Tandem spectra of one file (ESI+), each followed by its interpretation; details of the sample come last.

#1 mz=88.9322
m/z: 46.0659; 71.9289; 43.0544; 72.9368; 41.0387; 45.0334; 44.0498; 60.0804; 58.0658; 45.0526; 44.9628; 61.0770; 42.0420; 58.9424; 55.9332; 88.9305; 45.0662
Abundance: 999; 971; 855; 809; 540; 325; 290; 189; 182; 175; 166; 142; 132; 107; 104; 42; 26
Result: Probably not a sample metabolite as such: iron adduct ion, FeHO2+. Estimated probability 0.97.

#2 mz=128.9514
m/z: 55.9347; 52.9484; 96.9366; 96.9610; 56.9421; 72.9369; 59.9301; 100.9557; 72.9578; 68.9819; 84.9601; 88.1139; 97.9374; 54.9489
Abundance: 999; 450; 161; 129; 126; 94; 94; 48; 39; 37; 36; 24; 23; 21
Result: Likely inorganic or metal-containing ion. Estimated probability 0.80.

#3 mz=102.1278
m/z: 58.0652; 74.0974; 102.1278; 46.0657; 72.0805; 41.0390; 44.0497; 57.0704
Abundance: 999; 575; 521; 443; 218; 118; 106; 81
label: C3H8N+ (C3H8 lost); -; C6H16N+ (precursor); C2H8N+ (C4H8 lost); C4H10N+ (C2H6 lost); C3H5+ (C3H11N lost); C2H6N+ (C4H10 lost); C4H9+ (C2H7N lost)
Result: Likely Triethylamine, CCN(CC)CC (C6H15N, [M+H]+). Class: Organonitrogen compounds. Estimated probability 0.80.
Structure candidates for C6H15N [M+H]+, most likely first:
- Triethylamine, CCN(CC)CC: 0.80
- not listed: 0.20

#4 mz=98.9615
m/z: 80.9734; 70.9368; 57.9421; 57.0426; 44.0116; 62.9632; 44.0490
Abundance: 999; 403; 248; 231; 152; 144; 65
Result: Likely inorganic or metal-containing ion. Estimated probability 0.80.

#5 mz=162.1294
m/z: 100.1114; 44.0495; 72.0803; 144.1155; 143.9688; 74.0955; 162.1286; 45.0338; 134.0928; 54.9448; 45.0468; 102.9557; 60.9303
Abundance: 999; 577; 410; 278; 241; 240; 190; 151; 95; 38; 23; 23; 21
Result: By mass alone: 100.1114 C6H14N+, 72.0803 C4H10N+, 44.0495 C2H6N+. No confident formula. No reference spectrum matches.

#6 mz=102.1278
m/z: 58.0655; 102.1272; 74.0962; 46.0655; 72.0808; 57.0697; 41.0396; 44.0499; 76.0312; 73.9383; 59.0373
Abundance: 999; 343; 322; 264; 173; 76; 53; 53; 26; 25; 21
label: C3H8N+ (C3H8 lost); C6H16N+ (precursor); C4H12N+ (C2H4 lost); C2H8N+ (C4H8 lost); C4H10N+ (C2H6 lost); C4H9+ (C2H7N lost); -; C2H6N+ (C4H10 lost); -; -; -
Result: Likely Triethylamine, CCN(CC)CC (C6H15N, [M+H]+). Class: Organonitrogen compounds. Estimated probability 0.80.
Structure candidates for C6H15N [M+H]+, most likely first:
- Triethylamine, CCN(CC)CC: 0.80
- not listed: 0.20

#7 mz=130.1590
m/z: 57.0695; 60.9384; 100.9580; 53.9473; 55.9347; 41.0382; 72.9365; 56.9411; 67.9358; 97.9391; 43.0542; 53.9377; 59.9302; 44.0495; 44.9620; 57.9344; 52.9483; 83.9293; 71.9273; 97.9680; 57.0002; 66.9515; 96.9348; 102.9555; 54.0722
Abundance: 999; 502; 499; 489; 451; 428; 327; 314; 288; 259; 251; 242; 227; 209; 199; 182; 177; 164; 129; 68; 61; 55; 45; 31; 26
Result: Ion formula C8H20N+; adduct and structure open. Some main peaks are unassigned, so the spectrum may be mixed.

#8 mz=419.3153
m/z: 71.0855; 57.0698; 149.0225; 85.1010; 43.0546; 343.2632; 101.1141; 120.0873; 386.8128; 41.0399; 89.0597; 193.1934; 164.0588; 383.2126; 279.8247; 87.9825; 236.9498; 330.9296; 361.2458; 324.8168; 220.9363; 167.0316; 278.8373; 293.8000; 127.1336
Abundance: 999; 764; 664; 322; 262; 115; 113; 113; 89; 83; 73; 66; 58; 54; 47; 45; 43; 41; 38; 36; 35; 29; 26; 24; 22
label: C5H11+; C4H9+; C8H5O3+; C6H13+; C3H7+; C23H35O2+ (C3H8O2 lost); -; -; -; -; -; -; -; -; -; -; -; -; -; -; -; -; -; -; -
Result: Tentatively Diisononyl phthalate, CC(C)CCCCCCOC(=O)c1ccccc1C(=O)OCCCCCCC(C)C or a related isomer (C26H42O4, [M+H]+). Estimated probability 0.68.
Structure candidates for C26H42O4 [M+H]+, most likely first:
- Diisononyl phthalate, CC(C)CCCCCCOC(=O)c1ccccc1C(=O)OCCCCCCC(C)C: 0.68
- Bis(3,5,5-trimethylhexyl) phthalate, CC(CCOC(=O)c1ccccc1C(=O)OCCC(C)CC(C)(C)C)CC(C)(C)C: 0.08
- not listed: 0.24

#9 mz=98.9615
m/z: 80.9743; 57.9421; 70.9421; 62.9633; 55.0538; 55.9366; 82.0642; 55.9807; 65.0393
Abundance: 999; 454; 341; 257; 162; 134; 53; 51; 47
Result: Likely inorganic or metal-containing ion. Estimated probability 0.80.

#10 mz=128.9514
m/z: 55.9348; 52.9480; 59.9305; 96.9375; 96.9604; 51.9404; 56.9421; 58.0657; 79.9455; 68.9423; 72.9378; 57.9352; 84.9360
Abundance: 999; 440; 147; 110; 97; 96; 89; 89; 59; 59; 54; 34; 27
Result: Likely inorganic or metal-containing ion. Estimated probability 0.80.

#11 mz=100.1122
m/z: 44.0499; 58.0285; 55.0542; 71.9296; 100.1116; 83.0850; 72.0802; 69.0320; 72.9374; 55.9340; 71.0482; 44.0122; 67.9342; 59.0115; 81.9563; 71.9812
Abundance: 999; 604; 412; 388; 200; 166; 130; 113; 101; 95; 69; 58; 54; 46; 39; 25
label: C2H6N+ (C4H8 lost); -; C4H7+ (C2H7N lost); -; C6H14N+ (precursor); C6H11+ (NH3 lost); C4H10N+ (C2H4 lost); -; -; -; -; -; -; -; -; -
Result: Ion formula probably C6H14N+. The call may need more than this one scan. Estimated probability 0.84.
Structure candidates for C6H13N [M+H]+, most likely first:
- CC1CCCCN1: 0.09
- Cyclohexylamine, NC1CCCCC1: 0.05
- not listed: 0.86

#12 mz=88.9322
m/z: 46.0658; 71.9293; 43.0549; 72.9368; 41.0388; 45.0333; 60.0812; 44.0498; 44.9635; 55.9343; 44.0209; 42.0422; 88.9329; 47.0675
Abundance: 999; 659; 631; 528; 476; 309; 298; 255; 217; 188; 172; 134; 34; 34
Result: Probably not a sample metabolite as such: iron adduct ion, FeHO2+. Estimated probability 0.97.

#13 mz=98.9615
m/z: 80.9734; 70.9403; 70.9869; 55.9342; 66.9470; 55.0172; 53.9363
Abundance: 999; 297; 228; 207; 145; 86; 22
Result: Likely inorganic or metal-containing ion. Estimated probability 0.80.

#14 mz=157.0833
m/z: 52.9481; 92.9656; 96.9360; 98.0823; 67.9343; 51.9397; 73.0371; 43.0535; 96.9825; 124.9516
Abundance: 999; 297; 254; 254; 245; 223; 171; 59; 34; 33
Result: Likely inorganic or metal-containing ion. Estimated probability 0.80.

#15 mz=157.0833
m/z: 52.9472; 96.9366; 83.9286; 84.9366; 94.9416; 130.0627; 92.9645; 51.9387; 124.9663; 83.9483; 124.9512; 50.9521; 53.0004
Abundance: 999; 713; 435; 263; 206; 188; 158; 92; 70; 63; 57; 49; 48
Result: Likely inorganic or metal-containing ion. Estimated probability 0.80.

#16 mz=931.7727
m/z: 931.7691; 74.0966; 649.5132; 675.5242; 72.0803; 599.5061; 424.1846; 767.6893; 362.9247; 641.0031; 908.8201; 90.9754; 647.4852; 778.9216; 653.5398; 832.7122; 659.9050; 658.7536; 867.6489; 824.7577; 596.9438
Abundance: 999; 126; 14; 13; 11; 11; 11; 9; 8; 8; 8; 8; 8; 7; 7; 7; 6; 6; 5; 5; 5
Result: By mass alone: 74.0966 C4H12N+, 72.0803 C4H10N+. No confident formula. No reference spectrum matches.

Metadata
Species: Homo sapiens
MS platform: 6545 Q-TOF LC/MS
Study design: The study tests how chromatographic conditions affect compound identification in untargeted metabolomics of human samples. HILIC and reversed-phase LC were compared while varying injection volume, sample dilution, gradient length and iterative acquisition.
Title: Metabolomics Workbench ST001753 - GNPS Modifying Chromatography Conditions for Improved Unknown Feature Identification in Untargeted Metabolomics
